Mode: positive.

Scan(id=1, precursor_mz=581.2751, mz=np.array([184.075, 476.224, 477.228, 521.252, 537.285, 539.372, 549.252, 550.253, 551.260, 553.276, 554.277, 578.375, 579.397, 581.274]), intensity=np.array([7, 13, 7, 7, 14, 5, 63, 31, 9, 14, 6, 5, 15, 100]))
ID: Mass differences fit CH4O to 549.252. Eluted at 537 s.

Scan(id=2, precursor_mz=423.3626, mz=np.array([107.086, 109.103, 121.102, 133.103, 135.119, 149.099, 149.133, 175.149, 177.165, 189.165, 191.178, 219.175, 273.223, 409.347]), intensity=np.array([23, 27, 34, 22, 45, 29, 29, 32, 70, 24, 26, 49, 100, 27]), annotation=["C8H11+", "", "C9H13+", "C10H13+", "", "", "C11H17+", "C13H19+", "C13H21+", "C14H21+", "", "C15H23O+", "C19H29O+", ""])
ID: Ion formula probably C30H47O+. Estimated probability 0.75. Eluted at 556 s.

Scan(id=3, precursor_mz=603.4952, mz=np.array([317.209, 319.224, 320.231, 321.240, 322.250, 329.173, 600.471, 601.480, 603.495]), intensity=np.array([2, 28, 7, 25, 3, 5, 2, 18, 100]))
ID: Tentative formulas, best first: C33H67N2O7+ (score 0.27, explains 100%). Eluted at 672 s.

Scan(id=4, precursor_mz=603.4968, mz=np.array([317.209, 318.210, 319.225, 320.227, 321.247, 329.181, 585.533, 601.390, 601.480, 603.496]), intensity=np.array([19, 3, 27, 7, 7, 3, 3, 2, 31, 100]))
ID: Tentative formulas, best first: C33H67N2O7+ (score 0.16, explains 89%). Eluted at 682 s.

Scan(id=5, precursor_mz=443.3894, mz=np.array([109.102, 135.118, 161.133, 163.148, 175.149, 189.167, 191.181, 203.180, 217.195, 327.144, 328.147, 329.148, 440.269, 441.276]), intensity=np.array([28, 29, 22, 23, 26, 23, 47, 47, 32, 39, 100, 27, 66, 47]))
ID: Composition C30H51O2+; not identified further. Eluted at 519 s.

Scan(id=6, precursor_mz=441.3734, mz=np.array([109.102, 135.118, 137.134, 149.096, 177.165, 189.165, 191.181, 215.182, 233.190, 235.170, 287.237, 288.243, 423.362, 441.373]), intensity=np.array([3, 8, 3, 6, 5, 5, 6, 3, 8, 4, 14, 4, 5, 100]), annotation=["C8H13+", "C10H15+", "", "C10H13O+", "C13H21+", "C14H21+", "C14H23+", "C16H23+", "", "C15H23O2+", "C20H31O+", "", "", "C30H49O2+ precursor"])
ID: Likely 11-oxo-alpha-amyrin, CC1CCC2(C)CCC3(C)C(=CC(=O)C4C5(C)CCC(O)C(C)(C)C5CCC43C)C2C1C (C30H48O2, [M+H]+). Estimated probability 0.73. Eluted at 566 s.
Possible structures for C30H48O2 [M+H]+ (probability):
- 11-oxo-alpha-amyrin, CC1CCC2(C)CCC3(C)C(=CC(=O)C4C5(C)CCC(O)C(C)(C)C5CCC43C)C2C1C (0.73)
- 11-oxo-beta-amyrin, CC1(C)CCC2(C)CCC3(C)C(=CC(=O)C4C5(C)CCC(O)C(C)(C)C5CCC43C)C2C1 (0.16)
- other (0.11)

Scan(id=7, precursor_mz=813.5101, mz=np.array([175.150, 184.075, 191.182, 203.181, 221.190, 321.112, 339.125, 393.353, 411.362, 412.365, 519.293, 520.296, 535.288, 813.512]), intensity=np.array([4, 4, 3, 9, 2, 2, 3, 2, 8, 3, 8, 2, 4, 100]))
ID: No annotation. Eluted at 544 s.

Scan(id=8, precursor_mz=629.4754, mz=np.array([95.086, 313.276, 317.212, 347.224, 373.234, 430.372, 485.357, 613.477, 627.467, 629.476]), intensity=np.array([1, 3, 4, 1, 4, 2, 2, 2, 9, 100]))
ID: Ion formula probably C37H66NaO6+. Eluted at 628 s.

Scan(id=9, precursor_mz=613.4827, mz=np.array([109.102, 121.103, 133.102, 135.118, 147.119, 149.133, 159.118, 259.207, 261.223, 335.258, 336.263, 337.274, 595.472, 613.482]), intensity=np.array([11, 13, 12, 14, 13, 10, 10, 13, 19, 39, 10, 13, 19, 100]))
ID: Tentative formulas, best first: C34H65N2O7+ (score 0.28, explains 91%). Fragments with one fitting formula: 159.118 C12H15+, 149.133 C11H17+, 147.119 C11H15+, 135.118 C10H15+, 133.102 C10H13+, 109.102 C8H13+. Eluted at 575 s.

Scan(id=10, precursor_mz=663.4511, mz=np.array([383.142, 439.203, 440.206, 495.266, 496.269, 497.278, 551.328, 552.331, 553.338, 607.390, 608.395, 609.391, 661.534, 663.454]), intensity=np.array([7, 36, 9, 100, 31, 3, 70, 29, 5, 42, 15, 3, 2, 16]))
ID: Ion formula probably C42H64O4P+. This scan alone may not settle the call. Eluted at 708 s.

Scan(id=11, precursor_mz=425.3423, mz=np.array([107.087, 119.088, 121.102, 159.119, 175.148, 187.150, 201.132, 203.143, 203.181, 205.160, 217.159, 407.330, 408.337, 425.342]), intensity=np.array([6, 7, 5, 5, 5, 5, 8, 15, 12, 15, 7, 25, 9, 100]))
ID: Fragments with one fitting formula: 121.102 C9H13+. Eluted at 504 s.

Scan(id=12, precursor_mz=429.3737, mz=np.array([135.082, 137.098, 149.098, 163.113, 165.092, 166.096, 175.114, 177.091, 187.113, 191.107, 201.130, 205.124, 219.140, 429.373]), intensity=np.array([5, 5, 11, 18, 100, 8, 6, 19, 6, 18, 5, 16, 8, 18]), annotation=["C9H11O+", "", "C10H13O+", "C11H15O+", "C10H13O2+", "", "C12H15O+", "C11H13O2+", "C13H15O+", "C12H15O2+", "", "C13H17O2+", "C14H19O2+", "C29H49O2+ precursor"])
ID: C29H49O2+; most likely C29H48O2 as [M+H]+. No structure assigned. Estimated probability 0.73. Eluted at 629 s.
Possible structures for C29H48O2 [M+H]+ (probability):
- C=C(C)CCCC(C)CCCC(C)CCCC1(C)CCc2c(C)c(O)c(C)c(C)c2O1 (0.30)
- C=C(C)C(CCC(C)CCCC(C)C)CCC1(C)CCc2c(C)c(O)c(C)c(C)c2O1 (0.03)
- other (0.67)

Scan(id=13, precursor_mz=714.5512, mz=np.array([233.228, 245.227, 250.254, 262.254, 263.257, 272.259, 280.264, 504.478, 516.478, 517.482, 518.492, 534.489, 535.491, 696.541]), intensity=np.array([4, 4, 12, 100, 21, 5, 14, 6, 21, 9, 5, 15, 6, 6]), annotation=["C17H29+", "", "C17H32N+", "C18H32N+", "", "C16H34NO2+", "C18H34NO+", "C33H62NO2+", "", "", "", "C34H64NO3+", "", ""])
ID: Tentatively the lipid HexCer 34:2;O3 (C40H75NO9, [M+H]+). Estimated probability 0.53. Eluted at 595 s.

Scan(id=14, precursor_mz=451.3217, mz=np.array([131.084, 145.102, 175.150, 199.146, 251.181, 259.172, 287.055, 293.226, 294.234, 311.240, 339.234, 340.235, 405.318, 451.327]), intensity=np.array([5, 14, 16, 5, 6, 5, 13, 27, 5, 9, 100, 24, 7, 13]), annotation=["", "C11H13+", "C13H19+", "", "C19H23+", "C17H23O2+", "", "", "", "C22H31O+", "C23H31O2+", "", "C29H41O+ (loss of CH2O2)", "C30H43O3+ precursor"])
ID: Ion formula probably C30H43O3+. Estimated probability 0.70. Eluted at 556 s.

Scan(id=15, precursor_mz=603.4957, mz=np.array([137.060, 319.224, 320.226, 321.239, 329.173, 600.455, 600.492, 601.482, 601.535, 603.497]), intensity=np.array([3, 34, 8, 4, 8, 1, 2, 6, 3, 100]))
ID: Tentative formulas, best first: C33H67N2O7+ (score 0.34, explains 81%). Eluted at 677 s.

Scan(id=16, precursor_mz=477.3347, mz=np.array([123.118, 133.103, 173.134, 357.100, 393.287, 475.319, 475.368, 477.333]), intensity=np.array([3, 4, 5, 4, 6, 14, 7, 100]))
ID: Fragments with one fitting formula: 173.134 C13H17+, 133.103 C10H13+, 123.118 C9H15+. Eluted at 543 s.

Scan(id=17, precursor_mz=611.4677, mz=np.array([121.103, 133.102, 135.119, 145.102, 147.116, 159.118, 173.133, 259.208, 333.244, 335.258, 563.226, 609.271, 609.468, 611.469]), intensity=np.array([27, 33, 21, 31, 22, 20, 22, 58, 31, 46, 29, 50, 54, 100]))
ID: Composition C39H63O5+; not identified further. This scan alone may not settle the call. Eluted at 509 s.

Scan(id=18, precursor_mz=595.5060, mz=np.array([317.209, 318.213, 319.217, 595.506]), intensity=np.array([100, 18, 3, 17]), annotation=["C18H30NaO3+", "", "", "C38H68NaO3+ precursor"])
ID: Ion formula probably C38H68NaO3+. Another ion of the same compound would help confirm this. Estimated probability 0.79. Eluted at 760 s.

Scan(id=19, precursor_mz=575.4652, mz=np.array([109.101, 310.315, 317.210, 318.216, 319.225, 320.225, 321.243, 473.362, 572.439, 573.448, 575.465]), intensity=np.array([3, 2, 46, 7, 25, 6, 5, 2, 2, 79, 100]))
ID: Tentative formulas, best first: C31H63N2O7+ (score 0.23, explains 78%). Eluted at 651 s.

Scan(id=20, precursor_mz=453.3350, mz=np.array([187.038, 188.041, 205.047, 453.335]), intensity=np.array([100, 10, 3, 13]), annotation=["C9H8NaO3+", "", "", "C28H46NaO3+ precursor"])
ID: Ion formula probably C28H46NaO3+. Estimated probability 0.58. Eluted at 638 s.
Possible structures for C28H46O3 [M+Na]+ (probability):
- Cc1c(O)cc2c(c1C=O)OC(C)(CCCC(C)CCCC(C)CCCC(C)C)CC2 (0.11)
- Cc1cc(O)c(C=O)c2c1OC(C)(CCCC(C)CCCC(C)CCCC(C)C)CC2 (0.10)
- CC(=O)c1c(O)ccc2c1OC(C)(CCCC(C)CCCC(C)CCCC(C)C)CC2 (0.06)
- CC(=O)c1cc2c(cc1O)OC(C)(CCCC(C)CCCC(C)CCCC(C)C)CC2 (0.04)
- other (0.69)

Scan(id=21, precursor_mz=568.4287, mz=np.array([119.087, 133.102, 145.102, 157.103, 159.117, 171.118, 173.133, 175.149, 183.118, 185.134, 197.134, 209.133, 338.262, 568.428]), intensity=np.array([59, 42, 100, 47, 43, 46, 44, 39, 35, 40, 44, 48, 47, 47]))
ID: Tentative formulas, best first: C36H59NO2P+ (score 0.12, explains 96%). Fragments with one fitting formula: 173.133 C13H17+, 171.118 C13H15+, 159.117 C12H15+, 157.103 C12H13+, 145.102 C11H13+, 133.102 C10H13+, 119.087 C9H11+. Eluted at 579 s.

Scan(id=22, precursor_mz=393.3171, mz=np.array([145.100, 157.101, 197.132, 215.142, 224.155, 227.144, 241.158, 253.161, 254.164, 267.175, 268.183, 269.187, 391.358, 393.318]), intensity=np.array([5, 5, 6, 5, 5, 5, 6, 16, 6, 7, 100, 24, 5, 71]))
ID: Tentative formulas, best first: C28H41O+ (score 0.46, explains 33%). Eluted at 622 s.

Scan(id=23, precursor_mz=509.5049, mz=np.array([144.081, 226.218, 243.247, 253.266, 254.249, 255.251, 271.277, 281.296, 282.280, 283.282, 299.308, 309.327, 310.312, 311.315]), intensity=np.array([12, 22, 5, 12, 100, 19, 18, 8, 85, 18, 17, 5, 25, 7]), annotation=["", "C14H28NO+", "", "C16H33N2+", "C16H32NO+", "", "C16H35N2O+", "C18H37N2+", "C18H36NO+", "", "C18H39N2O+", "C20H41N2+", "C20H40NO+", ""])
ID: Tentatively N-[2-(tetradecanoylamino)ethyl]hexadecanamide, CCCCCCCCCCCCCCCC(=O)NCCNC(=O)CCCCCCCCCCCCC or a related isomer (C32H64N2O2, [M+H]+). Likely class: Fatty Acyls. Estimated probability 0.50. Eluted at 671 s.
Possible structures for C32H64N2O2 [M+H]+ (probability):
- N-[2-(tetradecanoylamino)ethyl]hexadecanamide, CCCCCCCCCCCCCCCC(=O)NCCNC(=O)CCCCCCCCCCCCC (0.50)
- other (0.50)

Scan(id=24, precursor_mz=537.5355, mz=np.array([254.245, 281.296, 282.280, 283.283, 284.288, 299.307, 300.309, 310.314, 537.535]), intensity=np.array([1, 14, 100, 18, 2, 26, 4, 1, 4]), annotation=["", "C18H37N2+", "C18H36NO+", "", "", "C18H39N2O+", "", "", "C34H69N2O2+ precursor"])
ID: Tentatively N-[2-(hexadecanoylamino)ethyl]hexadecanamide, CCCCCCCCCCCCCCCC(=O)NCCNC(=O)CCCCCCCCCCCCCCC or a related isomer (C34H68N2O2, [M+H]+). Estimated probability 0.68. Eluted at 718 s.
Possible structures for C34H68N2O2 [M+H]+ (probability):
- N-[2-(hexadecanoylamino)ethyl]hexadecanamide, CCCCCCCCCCCCCCCC(=O)NCCNC(=O)CCCCCCCCCCCCCCC (0.68)
- other (0.32)

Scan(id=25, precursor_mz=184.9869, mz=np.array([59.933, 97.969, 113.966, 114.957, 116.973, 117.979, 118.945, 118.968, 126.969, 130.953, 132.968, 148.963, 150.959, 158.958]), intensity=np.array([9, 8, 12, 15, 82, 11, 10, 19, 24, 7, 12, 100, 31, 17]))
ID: Likely inorganic or metal-containing ion. Estimated probability 0.80. Eluted at 795 s.

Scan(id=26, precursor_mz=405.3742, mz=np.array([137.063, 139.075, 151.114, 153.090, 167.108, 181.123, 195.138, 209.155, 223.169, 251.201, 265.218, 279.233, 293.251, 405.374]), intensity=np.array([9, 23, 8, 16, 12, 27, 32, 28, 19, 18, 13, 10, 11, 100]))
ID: Ion formula probably C27H49O2+. This scan alone may not settle the call. Eluted at 635 s.

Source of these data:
Source given for the study: food metagenome
Acquired on: maXis
Material: food and beverage
Extract: ethanol
Method: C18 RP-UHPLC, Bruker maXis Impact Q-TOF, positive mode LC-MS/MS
Data set: Global Foodomics dataset 3500
